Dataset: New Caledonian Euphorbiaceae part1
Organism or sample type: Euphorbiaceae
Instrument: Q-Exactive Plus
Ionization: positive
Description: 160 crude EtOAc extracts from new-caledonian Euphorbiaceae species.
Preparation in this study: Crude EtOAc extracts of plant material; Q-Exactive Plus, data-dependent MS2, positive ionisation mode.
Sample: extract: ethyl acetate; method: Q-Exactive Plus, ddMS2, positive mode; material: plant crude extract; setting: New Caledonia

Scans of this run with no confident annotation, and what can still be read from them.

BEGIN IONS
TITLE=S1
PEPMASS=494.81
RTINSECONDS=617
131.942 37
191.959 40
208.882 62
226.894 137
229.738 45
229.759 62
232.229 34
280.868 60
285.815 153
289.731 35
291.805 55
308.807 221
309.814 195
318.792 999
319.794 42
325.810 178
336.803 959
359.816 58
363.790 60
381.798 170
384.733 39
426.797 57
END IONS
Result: Likely inorganic or metal-containing ion. (p = 0.80)

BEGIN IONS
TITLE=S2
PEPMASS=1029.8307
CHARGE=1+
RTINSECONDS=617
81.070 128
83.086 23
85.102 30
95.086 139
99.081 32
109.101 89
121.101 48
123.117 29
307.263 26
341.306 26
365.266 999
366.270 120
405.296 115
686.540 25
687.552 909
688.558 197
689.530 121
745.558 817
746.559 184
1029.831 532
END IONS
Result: Small ions: 109.101 C8H13+, 95.086 C7H11+, 81.070 C6H9+.

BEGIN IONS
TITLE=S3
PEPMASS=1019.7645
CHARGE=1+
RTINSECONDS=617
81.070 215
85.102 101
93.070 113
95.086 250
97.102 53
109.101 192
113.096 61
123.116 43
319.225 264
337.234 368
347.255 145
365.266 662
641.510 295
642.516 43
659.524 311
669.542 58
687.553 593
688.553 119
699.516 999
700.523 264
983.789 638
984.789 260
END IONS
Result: Small ions: 109.101 C8H13+, 97.102 C7H13+, 95.086 C7H11+, 93.070 C7H9+, 85.102 C6H13+, 81.070 C6H9+.

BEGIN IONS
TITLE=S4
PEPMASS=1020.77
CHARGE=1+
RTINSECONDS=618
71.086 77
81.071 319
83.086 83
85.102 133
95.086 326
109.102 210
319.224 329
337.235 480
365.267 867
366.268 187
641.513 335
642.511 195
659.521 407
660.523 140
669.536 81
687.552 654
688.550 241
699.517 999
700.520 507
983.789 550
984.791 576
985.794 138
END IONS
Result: Small ions: 109.102 C8H13+, 95.086 C7H11+, 85.102 C6H13+, 83.086 C6H11+, 81.071 C6H9+, 71.086 C5H11+.

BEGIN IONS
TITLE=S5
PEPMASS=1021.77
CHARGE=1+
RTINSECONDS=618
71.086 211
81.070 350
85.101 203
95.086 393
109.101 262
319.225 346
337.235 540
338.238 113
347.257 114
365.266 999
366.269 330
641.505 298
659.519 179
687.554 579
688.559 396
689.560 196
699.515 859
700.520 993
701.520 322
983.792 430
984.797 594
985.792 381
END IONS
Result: Small ions: 109.101 C8H13+, 95.086 C7H11+, 85.101 C6H13+, 81.070 C6H9+, 71.086 C5H11+.

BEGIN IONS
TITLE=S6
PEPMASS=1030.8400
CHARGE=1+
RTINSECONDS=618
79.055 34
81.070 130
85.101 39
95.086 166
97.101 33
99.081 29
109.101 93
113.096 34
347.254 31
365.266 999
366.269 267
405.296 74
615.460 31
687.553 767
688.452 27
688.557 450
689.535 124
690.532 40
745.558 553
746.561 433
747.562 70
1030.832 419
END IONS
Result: Best ion formula, uncertain: C61H114NaO10+.

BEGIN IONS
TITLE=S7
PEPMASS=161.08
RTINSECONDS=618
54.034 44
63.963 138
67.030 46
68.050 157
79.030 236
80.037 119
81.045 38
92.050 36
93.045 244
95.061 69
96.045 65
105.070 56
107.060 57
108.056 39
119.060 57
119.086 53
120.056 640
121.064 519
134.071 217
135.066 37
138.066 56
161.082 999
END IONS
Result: Small ions: 107.060 C6H7N2+, 96.045 C5H6NO+, 95.061 C5H7N2+, 93.045 C5H5N2+, 92.050 C6H6N+, 81.045 C4H5N2+, 79.030 C4H3N2+, 68.050 C4H6N+, 67.030 C3H3N2+, 54.034 C3H4N+.

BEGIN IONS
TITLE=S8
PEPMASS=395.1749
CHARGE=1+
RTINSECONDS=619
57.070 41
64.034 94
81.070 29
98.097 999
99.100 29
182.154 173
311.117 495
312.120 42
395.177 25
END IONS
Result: Small ions: 98.097 C6H12N+.
